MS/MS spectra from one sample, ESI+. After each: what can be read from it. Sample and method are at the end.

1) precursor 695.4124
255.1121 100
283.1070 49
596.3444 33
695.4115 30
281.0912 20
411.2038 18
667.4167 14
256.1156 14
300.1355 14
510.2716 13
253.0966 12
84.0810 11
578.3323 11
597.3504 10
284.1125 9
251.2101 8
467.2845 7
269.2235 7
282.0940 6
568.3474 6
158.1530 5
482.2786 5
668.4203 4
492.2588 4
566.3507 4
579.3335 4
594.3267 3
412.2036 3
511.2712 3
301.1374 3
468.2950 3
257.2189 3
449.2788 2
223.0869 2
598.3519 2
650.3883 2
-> Precursor loses CO to 667.4167. Low-mass fragments fit 84.0810 C5H10N+. Eluted at 235 s.

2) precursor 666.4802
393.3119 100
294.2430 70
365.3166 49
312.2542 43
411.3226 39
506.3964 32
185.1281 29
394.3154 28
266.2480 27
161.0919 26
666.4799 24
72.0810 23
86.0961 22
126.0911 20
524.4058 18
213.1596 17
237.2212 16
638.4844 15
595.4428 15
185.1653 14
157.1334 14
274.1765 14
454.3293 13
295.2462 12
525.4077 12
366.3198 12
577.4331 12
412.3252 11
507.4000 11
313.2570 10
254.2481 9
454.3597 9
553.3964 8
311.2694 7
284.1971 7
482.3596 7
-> Likely formula C35H63N5O7 ([M+H]+, ion C35H64N5O7+). Eluted at 336 s.
Possible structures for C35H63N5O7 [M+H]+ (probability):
- 15% CC(C)CCCCC(C)(C)CCCC1CC(=O)NCC(=O)NC(C(C)C)C(=O)NC(CC(C)C)C(=O)NC(C)C(=O)NC(C)C(=O)O1
- 7% CCCCCCCC(C)CC(C)C1OC(=O)C(C)NC(=O)C(C)NC(=O)C(CC(C)C)NC(=O)C(C(C)C)NC(=O)CNC(=O)C1C (in silico)
- 78% not listed
Annotated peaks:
- 72.0810 C4H10N+
- 86.0961 C5H12N+
- 126.0911 C7H12NO+
- 157.1334 C8H17N2O+
- 161.0919 C6H13N2O3+
- 185.1281 C9H17N2O2+
- 185.1653 C10H21N2O+
- 213.1596 C11H21N2O2+
- 237.2212 C16H29O+
- 254.2481 C16H32NO+
- 266.2480 C17H32NO+
- 284.1971 C14H26N3O3+
- 294.2430 C18H32NO2+
- 311.2694 C18H35N2O2+
- 312.2542 C21H32N2+•
- 365.3166 C22H41N2O2+
- 411.3226 C26H41N3O+•
- 454.3293 C26H46O6+•
- 454.3597 C20H48N5O6+
- 638.4844 C34H64N5O6+ (loss of CO)
- 666.4799 C35H64N5O7+ precursor

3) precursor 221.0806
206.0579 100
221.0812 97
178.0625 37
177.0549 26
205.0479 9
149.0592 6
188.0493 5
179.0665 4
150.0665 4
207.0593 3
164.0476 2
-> Ion formula C12H13O4+; adduct and structure open. Eluted at 310 s.

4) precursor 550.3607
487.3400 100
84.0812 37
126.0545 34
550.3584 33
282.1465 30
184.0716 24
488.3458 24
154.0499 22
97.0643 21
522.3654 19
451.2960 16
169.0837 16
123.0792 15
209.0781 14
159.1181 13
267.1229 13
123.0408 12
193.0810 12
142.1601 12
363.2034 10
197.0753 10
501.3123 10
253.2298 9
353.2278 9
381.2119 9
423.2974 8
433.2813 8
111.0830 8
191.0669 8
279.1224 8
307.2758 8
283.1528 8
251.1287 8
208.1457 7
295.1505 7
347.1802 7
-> Precursor loses CO to 522.3654. Low-mass fragments fit 154.0499 C7H8NO3+, 126.0545 C6H8NO2+, 97.0643 C6H9O+, 84.0812 C5H10N+. Often a marker: 84.0812 (lysine or pipecolate immonium); isomers are possible. Eluted at 255 s.

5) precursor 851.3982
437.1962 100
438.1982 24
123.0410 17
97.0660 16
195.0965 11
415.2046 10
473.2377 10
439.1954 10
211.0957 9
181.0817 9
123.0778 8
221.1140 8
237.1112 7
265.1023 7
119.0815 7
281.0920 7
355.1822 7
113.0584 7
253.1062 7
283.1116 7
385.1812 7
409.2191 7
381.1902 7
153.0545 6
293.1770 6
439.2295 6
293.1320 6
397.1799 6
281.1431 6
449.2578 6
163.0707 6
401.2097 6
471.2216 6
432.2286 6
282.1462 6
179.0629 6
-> Low-mass fragments fit 153.0545 C8H9O3+, 119.0815 C4H11N2O2+. Eluted at 274 s.

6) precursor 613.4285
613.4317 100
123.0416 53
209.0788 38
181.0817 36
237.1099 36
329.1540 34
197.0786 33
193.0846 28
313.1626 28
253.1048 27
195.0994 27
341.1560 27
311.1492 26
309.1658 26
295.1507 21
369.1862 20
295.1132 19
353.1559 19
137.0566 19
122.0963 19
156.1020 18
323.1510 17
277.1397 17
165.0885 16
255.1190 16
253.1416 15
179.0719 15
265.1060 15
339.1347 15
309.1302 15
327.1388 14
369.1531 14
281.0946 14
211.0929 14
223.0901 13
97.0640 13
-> Low-mass fragments fit 156.1020 C8H14NO2+, 122.0963 C8H12N+. Eluted at 381 s.

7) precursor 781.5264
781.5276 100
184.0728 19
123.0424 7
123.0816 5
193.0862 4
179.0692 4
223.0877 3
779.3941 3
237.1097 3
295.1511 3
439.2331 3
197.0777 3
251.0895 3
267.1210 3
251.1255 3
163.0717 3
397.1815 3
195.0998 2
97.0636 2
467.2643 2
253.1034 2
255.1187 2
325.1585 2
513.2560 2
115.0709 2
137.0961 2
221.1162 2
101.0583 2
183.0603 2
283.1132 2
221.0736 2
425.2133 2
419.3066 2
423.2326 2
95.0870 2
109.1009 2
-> Low-mass fragments fit 137.0961 C9H13O+, 109.1009 C8H13+. Eluted at 332 s.

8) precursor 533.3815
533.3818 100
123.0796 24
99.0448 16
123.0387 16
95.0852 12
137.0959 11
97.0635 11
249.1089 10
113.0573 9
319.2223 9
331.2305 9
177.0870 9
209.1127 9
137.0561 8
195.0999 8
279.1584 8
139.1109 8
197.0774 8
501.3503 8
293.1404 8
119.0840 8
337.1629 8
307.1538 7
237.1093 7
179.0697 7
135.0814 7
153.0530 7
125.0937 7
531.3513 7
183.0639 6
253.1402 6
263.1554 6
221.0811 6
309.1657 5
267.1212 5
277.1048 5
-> Low-mass fragments fit 137.0959 C9H13O+, 95.0852 C7H11+. Eluted at 301 s.

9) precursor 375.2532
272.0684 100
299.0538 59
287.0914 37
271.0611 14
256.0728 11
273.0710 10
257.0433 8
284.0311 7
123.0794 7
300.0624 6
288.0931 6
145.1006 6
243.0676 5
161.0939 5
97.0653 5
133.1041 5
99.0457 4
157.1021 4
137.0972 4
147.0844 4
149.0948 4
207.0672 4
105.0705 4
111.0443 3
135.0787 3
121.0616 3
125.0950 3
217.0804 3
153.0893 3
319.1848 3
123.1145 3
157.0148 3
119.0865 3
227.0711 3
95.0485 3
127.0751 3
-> Tentative composition C23H35O4+. Much of the strong signal is not assigned to this ion. Eluted at 254 s.

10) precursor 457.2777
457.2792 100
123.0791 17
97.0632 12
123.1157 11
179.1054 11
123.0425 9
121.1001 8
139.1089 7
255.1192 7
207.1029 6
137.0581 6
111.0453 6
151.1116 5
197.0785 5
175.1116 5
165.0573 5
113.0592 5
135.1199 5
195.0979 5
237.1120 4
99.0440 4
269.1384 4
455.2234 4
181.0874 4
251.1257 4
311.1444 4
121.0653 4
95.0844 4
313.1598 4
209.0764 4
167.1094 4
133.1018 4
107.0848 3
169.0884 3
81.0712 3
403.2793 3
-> Low-mass fragments fit 151.1116 C10H15O+, 113.0592 C6H9O2+, 107.0848 C8H11+, 99.0440 C5H7O2+. Eluted at 308 s.

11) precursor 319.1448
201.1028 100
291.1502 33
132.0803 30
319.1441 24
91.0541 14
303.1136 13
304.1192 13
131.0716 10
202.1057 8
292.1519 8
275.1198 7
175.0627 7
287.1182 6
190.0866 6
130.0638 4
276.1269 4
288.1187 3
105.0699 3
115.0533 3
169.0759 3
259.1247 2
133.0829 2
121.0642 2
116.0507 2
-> Precursor loses CO to 291.1502. Low-mass fragments fit 132.0803 C9H10N+, 91.0541 C7H7+. Eluted at 324 s.

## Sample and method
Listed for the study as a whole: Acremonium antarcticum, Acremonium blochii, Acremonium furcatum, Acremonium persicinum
Mass spectrometer: impact HD
Preparation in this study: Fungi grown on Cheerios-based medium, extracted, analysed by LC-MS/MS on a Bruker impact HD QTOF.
Method: LC-MS/MS, Bruker impact HD
Medium: Cheerios-based medium
Project: Metabolomic fungi samples grown on a Cheerios-based medium
